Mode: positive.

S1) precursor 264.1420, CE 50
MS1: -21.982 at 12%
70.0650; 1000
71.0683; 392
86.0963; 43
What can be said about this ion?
[M+H]+ of C14H18N2O3; probably Prolylyphenylalanine, O=C(O)C(Cc1ccccc1)NC(=O)C1CCCN1 or a near isomer. The selected precursor is its M+1 isotope peak. Observed at 486 s.

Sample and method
Sample origin: Escherichia coli
Instrument: Thermo Orbitrap Exploris 240
This injection: treatment: untreated growth control; strain: clinical isolate; time: 4 h; material: culture supernatant
Project: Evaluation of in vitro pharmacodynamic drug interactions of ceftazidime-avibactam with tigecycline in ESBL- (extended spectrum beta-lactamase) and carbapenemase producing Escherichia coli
